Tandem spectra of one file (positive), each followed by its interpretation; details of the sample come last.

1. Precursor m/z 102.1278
strong (>30%): 58.065 [C3H8N+ (loss of C3H8)] 46.065 [C2H8N+ (loss of C4H8)] 102.128 [C6H16N+ (precursor)] 74.096 [C4H12N+ (loss of C2H4)]
medium (5-30%): 72.081 [C4H10N+ (loss of C2H6)] 44.050 [C2H6N+ (loss of C4H10)] 41.039 [C3H5+ (loss of C3H11N)]
weak (<5%): 72.936 59.073 57.070 46.029 57.934 51.941 43.017
Likely Triethylamine, CCN(CC)CC (C6H15N, [M+H]+). Class: Organonitrogen compounds. Confidence 0.80.
Candidates for C6H15N [M+H]+, with the chance of each: Triethylamine, CCN(CC)CC, p=80%; not listed, p=20%

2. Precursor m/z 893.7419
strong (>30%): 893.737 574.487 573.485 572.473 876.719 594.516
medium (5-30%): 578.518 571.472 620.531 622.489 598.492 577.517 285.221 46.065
Fragments with one fitting formula: 46.065 C2H8N+.

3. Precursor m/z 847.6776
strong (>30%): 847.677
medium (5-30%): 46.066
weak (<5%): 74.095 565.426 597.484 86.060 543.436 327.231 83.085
Fragments with one fitting formula: 86.060 C4H8NO+, 46.066 C2H8N+.

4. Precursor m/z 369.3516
strong (>30%): 369.351 [C27H45+ (precursor)] 161.133 [C12H17+] 147.117 [C11H15+] 135.117 [C10H15+] 109.100 [C8H13+] 175.148 [C13H19+] 121.101 [C9H13+] 95.085 [C7H11+]
medium (5-30%): 81.070 [C6H9+] 123.117 [C9H15+] 83.085 [C6H11+] 189.163 [C14H21+] 149.131 [C11H17+] 217.195 [C16H25+]
Tentatively 5-beta-cholestan-3-beta,6-beta-diol, CC(C)CCCC(C)C1CCC2C3CC(O)C4CC(O)CCC4(C)C3CCC12C or a related isomer (C27H48O2, [M+H-2H2O]+). Class: Steroids and steroid derivatives. Confidence 0.67.
Candidates, with the chance of each: Cholesterol, CC(C)CCCC(C)C1CCC2C3CC=C4CC(O)CCC4(C)C3CCC12C as [M+H-H2O]+, p=30%; 5-beta-cholestan-3-beta,6-beta-diol, CC(C)CCCC(C)C1CCC2C3CC(O)C4CC(O)CCC4(C)C3CCC12C as [M+H-2H2O]+, p=5%; not listed, p=65%

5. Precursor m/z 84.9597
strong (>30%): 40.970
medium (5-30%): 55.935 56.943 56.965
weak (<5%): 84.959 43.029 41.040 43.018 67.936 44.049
Likely inorganic or metal-containing ion. Confidence 0.80.

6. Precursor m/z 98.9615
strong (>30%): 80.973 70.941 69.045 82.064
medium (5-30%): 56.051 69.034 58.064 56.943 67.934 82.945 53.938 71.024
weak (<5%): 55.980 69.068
Likely inorganic or metal-containing ion. This scan alone may not settle the call. Confidence 0.78.

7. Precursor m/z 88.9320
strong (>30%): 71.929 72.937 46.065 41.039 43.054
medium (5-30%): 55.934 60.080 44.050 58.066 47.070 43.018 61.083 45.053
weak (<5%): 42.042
Probably not a sample metabolite as such: iron adduct ion, FeHO2+. Confidence 0.97.

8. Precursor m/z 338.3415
strong (>30%): 69.070 [C5H9+] 83.086 [C6H11+] 97.101 [C7H13+] 81.070 [C6H9+] 95.085 [C7H11+] 57.070 [C4H9+] 85.101 [C6H13+] 149.132 [C11H17+] 109.101 [C8H13+] 93.070 [C7H9+] 121.101 [C9H13+] 43.054 [C3H7+] 86.061 [C4H8NO+]
medium (5-30%): 97.065 [C6H9O+]
A weak lead: FA 22:1 amide, C22H43NO, [M+H]+. Confidence 0.56.

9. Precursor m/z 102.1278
strong (>30%): 58.065 [C3H8N+ (loss of C3H8)] 74.097 [C4H12N+ (loss of C2H4)] 46.065 [C2H8N+ (loss of C4H8)]
medium (5-30%): 102.127 [C6H16N+ (precursor)] 72.081 [C4H10N+ (loss of C2H6)] 44.050 [C2H6N+ (loss of C4H10)] 41.039 [C3H5+ (loss of C3H11N)] 73.937
weak (<5%): 60.081 [C3H10N+ (loss of C3H6)] 57.068 74.060 57.934 83.928
Likely Triethylamine, CCN(CC)CC (C6H15N, [M+H]+). Class: Organonitrogen compounds. Confidence 0.80.
Candidates for C6H15N [M+H]+, with the chance of each: Triethylamine, CCN(CC)CC, p=80%; not listed, p=20%

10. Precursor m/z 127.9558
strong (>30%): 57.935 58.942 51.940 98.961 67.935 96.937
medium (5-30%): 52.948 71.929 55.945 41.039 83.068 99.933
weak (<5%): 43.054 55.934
Likely inorganic or metal-containing ion. Confidence 0.80.

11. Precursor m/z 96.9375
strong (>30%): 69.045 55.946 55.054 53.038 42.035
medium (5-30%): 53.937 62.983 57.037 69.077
Likely inorganic or metal-containing ion. This scan alone may not settle the call. Confidence 0.77.

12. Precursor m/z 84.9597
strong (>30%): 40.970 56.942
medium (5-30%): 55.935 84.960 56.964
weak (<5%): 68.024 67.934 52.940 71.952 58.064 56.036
Likely inorganic or metal-containing ion. Confidence 0.80.

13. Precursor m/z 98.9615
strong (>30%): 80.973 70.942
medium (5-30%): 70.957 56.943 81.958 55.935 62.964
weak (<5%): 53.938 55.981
Likely inorganic or metal-containing ion. Confidence 0.80.

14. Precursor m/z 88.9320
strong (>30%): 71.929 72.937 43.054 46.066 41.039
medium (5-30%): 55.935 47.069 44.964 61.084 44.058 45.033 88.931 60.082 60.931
Probably not a sample metabolite as such: iron adduct ion, FeHO2+. Confidence 0.97.

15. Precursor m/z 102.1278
strong (>30%): 58.065 [C3H8N+ (loss of C3H8)] 46.065 [C2H8N+ (loss of C4H8)] 74.097 [C4H12N+ (loss of C2H4)]
medium (5-30%): 102.127 [C6H16N+ (precursor)] 44.050 [C2H6N+ (loss of C4H10)] 57.070 [C4H9+ (loss of C2H7N)] 73.953
weak (<5%): 46.029 72.080 [C4H10N+ (loss of C2H6)] 73.938 57.935 72.936 76.031
Likely Triethylamine, CCN(CC)CC (C6H15N, [M+H]+). Class: Organonitrogen compounds. Confidence 0.80.
Candidates for C6H15N [M+H]+, with the chance of each: Triethylamine, CCN(CC)CC, p=80%; not listed, p=20%

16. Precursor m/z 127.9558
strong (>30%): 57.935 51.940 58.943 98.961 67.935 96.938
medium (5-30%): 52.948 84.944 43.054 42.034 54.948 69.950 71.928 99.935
Likely inorganic or metal-containing ion. Confidence 0.80.

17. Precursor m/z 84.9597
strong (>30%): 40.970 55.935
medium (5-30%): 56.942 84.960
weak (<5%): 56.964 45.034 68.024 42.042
Likely inorganic or metal-containing ion. Confidence 0.80.

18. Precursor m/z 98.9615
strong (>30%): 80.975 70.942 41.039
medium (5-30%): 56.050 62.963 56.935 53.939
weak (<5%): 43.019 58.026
Likely inorganic or metal-containing ion. Confidence 0.80.

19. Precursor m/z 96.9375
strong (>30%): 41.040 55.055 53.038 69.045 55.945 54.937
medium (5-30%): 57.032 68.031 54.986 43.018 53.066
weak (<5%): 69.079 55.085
Likely inorganic or metal-containing ion. This scan alone may not settle the call. Confidence 0.78.

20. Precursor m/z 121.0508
strong (>30%): 121.051 [C5H5N4+ (precursor)] 94.040 [C4H4N3+ (loss of HCN)]
medium (5-30%): 67.029 [C3H3N2+ (loss of C2H2N2)]
weak (<5%): 52.019 [C3H2N+ (loss of C2H3N3)] 43.029 65.038
Likely Purine, c1ncc2nc[nH]c2n1 (C5H4N4, [M+H]+). Confidence 0.86.
Candidates for C5H4N4 [M+H]+, with the chance of each: Purine, c1ncc2nc[nH]c2n1, p=86%; not listed, p=14%

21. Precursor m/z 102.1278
strong (>30%): 58.065 [C3H8N+ (loss of C3H8)] 74.096 [C4H12N+ (loss of C2H4)] 102.128 [C6H16N+ (precursor)] 46.066 [C2H8N+ (loss of C4H8)]
medium (5-30%): 44.050 [C2H6N+ (loss of C4H10)] 72.081 [C4H10N+ (loss of C2H6)] 57.071 [C4H9+ (loss of C2H7N)] 41.039 [C3H5+ (loss of C3H11N)] 57.935
weak (<5%): 83.930 43.054 67.934 72.938 46.029
Likely Triethylamine, CCN(CC)CC (C6H15N, [M+H]+). Class: Organonitrogen compounds. Confidence 0.80.
Candidates for C6H15N [M+H]+, with the chance of each: Triethylamine, CCN(CC)CC, p=80%; not listed, p=20%

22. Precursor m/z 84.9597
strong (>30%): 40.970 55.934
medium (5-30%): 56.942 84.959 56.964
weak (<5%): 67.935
Likely inorganic or metal-containing ion. Confidence 0.80.

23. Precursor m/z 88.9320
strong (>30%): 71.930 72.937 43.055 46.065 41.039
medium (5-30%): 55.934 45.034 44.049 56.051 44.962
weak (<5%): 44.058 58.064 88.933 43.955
Probably not a sample metabolite as such: iron adduct ion, FeHO2+. Confidence 0.97.

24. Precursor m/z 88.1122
strong (>30%): 46.065 [C2H8N+ (loss of C3H6)] 43.055 [C3H7+ (loss of C2H7N)] 41.039 [C3H5+ (loss of C2H9N)]
medium (5-30%): 88.113 [C5H14N+ (precursor)] 44.049 [C2H6N+ (loss of C3H8)] 60.081 [C3H10N+ (loss of C2H4)]
weak (<5%): 55.934 72.936 55.957 45.034 59.930 56.049 70.944 68.942
Ion C5H14N+, likely [M+H]+ of C5H13N; structure open. Class: Organonitrogen compounds. Confidence 0.89.
Candidates for C5H13N [M+H]+, with the chance of each: N-ethylpropan-1-amine, CCCNCC, p=16%; N,N-dimethylpropan-1-amine, CCCN(C)C, p=8%; N-ethylpropan-2-amine, CCNC(C)C, p=4%; methanidyl-methyl-propan-2-ylazanium, [CH2-][NH+](C)C(C)C, p=3%; not listed, p=69%

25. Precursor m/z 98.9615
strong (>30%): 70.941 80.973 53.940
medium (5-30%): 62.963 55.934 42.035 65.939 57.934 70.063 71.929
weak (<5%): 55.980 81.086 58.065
Likely inorganic or metal-containing ion. Confidence 0.80.

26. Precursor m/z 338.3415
strong (>30%): 83.086 [C6H11+] 97.101 [C7H13+] 69.071 [C5H9+] 57.070 [C4H9+] 114.090 [C6H12NO+] 111.117 [C8H15+] 109.101 [C8H13+] 71.085 [C5H11+] 95.084 [C7H11+] 135.118 338.341 [C22H44NO+ (precursor)]
medium (5-30%): 128.107 [C7H14NO+] 55.054 [C4H7+] 111.081 [C7H11O+]
A weak lead: FA 22:1 amide, C22H43NO, [M+H]+. Confidence 0.56.

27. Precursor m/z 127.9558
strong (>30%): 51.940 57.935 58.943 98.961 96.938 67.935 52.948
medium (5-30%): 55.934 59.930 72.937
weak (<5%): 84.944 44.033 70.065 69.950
Likely inorganic or metal-containing ion. Confidence 0.80.

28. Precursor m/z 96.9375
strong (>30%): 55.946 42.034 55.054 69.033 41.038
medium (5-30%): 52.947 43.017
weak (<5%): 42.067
Precursor loses CO2 to 52.947.

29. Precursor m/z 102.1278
strong (>30%): 58.066 [C3H8N+ (loss of C3H8)] 46.065 [C2H8N+ (loss of C4H8)] 102.128 [C6H16N+ (precursor)] 74.096 [C4H12N+ (loss of C2H4)]
medium (5-30%): 44.050 [C2H6N+ (loss of C4H10)] 72.081 [C4H10N+ (loss of C2H6)] 41.039 [C3H5+ (loss of C3H11N)] 67.935
weak (<5%): 83.930 73.934 56.935 57.069 43.056 60.043
Likely Triethylamine, CCN(CC)CC (C6H15N, [M+H]+). Class: Organonitrogen compounds. Confidence 0.80.
Candidates for C6H15N [M+H]+, with the chance of each: Triethylamine, CCN(CC)CC, p=80%; not listed, p=20%

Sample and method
Source: Homo sapiens
Acquired on: 6545 Q-TOF LC/MS
Dose: 20 uL injection
Dataset: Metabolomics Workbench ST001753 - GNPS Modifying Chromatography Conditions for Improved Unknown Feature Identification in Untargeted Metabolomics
